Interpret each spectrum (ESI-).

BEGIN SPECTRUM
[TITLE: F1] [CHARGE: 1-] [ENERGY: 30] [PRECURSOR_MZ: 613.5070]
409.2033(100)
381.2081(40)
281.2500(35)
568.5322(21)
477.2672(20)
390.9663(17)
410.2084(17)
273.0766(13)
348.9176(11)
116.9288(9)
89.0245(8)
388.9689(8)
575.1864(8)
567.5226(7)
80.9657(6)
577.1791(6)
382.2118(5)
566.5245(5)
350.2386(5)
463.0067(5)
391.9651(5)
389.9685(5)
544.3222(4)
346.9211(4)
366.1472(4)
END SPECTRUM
Ion formula probably C36H69O7-. This scan alone may not settle the call. Observed at 7.3 min.

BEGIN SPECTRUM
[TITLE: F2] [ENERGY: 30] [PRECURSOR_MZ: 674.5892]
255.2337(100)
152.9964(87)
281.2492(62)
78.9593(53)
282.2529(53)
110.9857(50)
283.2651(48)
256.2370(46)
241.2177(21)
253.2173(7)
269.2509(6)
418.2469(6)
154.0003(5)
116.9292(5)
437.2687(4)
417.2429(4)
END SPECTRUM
Tentative formulas, best first: C40H81ClNO4- 0.21. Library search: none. Observed at 7.2 min.

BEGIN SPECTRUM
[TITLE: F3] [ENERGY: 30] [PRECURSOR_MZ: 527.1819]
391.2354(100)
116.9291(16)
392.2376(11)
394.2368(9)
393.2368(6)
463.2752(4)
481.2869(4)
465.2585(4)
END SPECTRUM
Tentative formulas, best first: C21H35O13S- 0.23. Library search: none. The spectrum may be mixed. Observed at 7.2 min.

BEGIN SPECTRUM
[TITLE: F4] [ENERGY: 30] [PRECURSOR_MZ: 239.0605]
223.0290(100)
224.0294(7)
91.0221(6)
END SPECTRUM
Tentative formulas, best first: C8H15O6S- 0.63. The first would be C8H16O6S as [M-H]-. If C8H15O6S-: fragments: 223.0290 C7H11O6S-, 91.0221 C3H7OS-. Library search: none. Observed at 7.2 min.

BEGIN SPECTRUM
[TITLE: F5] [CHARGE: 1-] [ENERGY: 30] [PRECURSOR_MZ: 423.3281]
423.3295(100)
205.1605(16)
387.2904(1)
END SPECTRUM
Likely formula C29H44O2 ([M-H]-, ion C29H43O2-). Observed at 7.2 min.
Peak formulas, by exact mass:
- 205.1605 = C14H21O-
- 423.3295 = C29H43O2- (precursor)
Candidates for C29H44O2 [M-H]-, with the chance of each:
- CC(C)(C)CC(C)(C)c1ccc(O)c(Cc2cc(C(C)(C)CC(C)(C)C)ccc2O)c1, p=0.28
- CC(C)(C)c1cc(Cc2cc(C(C)(C)C)cc(C(C)(C)C)c2O)c(O)c(C(C)(C)C)c1, p=0.09
- CCCCCCCc1cc(C)cc(Cc2cc(C)cc(CCCCCCC)c2O)c1O, p=0.06
- 2-[(2-hydroxy-3-octylphenyl)methyl]-6-octylphenol, CCCCCCCCc1cccc(Cc2cccc(CCCCCCCC)c2O)c1O, p=0.06
- CC(C)CCCCCc1ccc(O)c(Cc2cc(CCCCCC(C)C)ccc2O)c1, p=0.06
- none of these, p=0.45

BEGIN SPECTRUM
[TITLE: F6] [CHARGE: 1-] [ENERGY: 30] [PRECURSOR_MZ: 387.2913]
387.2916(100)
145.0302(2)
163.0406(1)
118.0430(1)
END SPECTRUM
[M-H]- of C25H40O3; probably Hexadecyl 3-(4-hydroxyphenyl)prop-2-enoate, CCCCCCCCCCCCCCCCOC(=O)C=Cc1ccc(O)cc1 or a near isomer. Observed at 7.3 min.
Peak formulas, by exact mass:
- 118.0430 = C8H6O-•
- 145.0302 = C9H5O2-
- 163.0406 = C9H7O3-
- 387.2916 = C25H39O3- (precursor)
Candidates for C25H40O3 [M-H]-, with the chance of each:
- Hexadecyl 3-(4-hydroxyphenyl)prop-2-enoate, CCCCCCCCCCCCCCCCOC(=O)C=Cc1ccc(O)cc1, p=0.71
- octyl 3-(4-octoxyphenyl)prop-2-enoate, CCCCCCCCOC(=O)C=Cc1ccc(OCCCCCCCC)cc1, p=0.03
- none of these, p=0.26

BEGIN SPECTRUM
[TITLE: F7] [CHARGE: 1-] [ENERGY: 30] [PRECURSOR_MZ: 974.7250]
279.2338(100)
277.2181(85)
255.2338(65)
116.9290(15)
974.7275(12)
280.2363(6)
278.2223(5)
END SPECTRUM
Likely formula C57H102NO9P ([M-H]-, ion C57H101NO9P-). Likely class: Glycerophospholipids. Observed at 7.2 min.
Peak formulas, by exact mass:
- 255.2338 = C16H31O2-
- 277.2181 = C18H29O2-
- 279.2338 = C18H31O2-
- 974.7275 = C57H101NO9P- (precursor)
Candidates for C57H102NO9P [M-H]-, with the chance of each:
- CCC=CCC=CCC=CCCCCCCCC(=O)OC(COC(=O)CCCCCCCCCCCCCCC)COP(=O)(O)OCCNC(=O)CCCCCCCC=CCC=CCCCCC, p=0.30
- CCC=CCC=CCC=CCCCCCCCC(=O)OCC(COP(=O)(O)OCCNC(=O)CCCCCCCC=CCC=CCCCCC)OC(=O)CCCCCCCCCCCCCCC, p=0.10
- none of these, p=0.60

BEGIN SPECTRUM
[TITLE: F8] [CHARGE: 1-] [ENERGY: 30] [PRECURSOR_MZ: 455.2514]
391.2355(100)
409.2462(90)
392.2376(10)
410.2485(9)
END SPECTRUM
Precursor loses CH2O2 to 409.2462, CH2O2 + H2O to 391.2355. Tentative formulas, best first: C20H39O11- 0.89. If C20H39O11-: peaks explained: 409.2462 C19H37O9-, 391.2355 C19H35O8-. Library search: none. Observed at 7.2 min.

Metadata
Mass spectrometer: Thermo Orbitrap Exploris 120
Study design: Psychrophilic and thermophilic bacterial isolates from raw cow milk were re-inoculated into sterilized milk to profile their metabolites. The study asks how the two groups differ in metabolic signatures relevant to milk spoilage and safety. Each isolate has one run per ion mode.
Method: negative ion mode
Treatment: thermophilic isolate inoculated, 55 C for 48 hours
Material: sterilized milk culture
Strain: isolate BR2
Group: thermophile
Study: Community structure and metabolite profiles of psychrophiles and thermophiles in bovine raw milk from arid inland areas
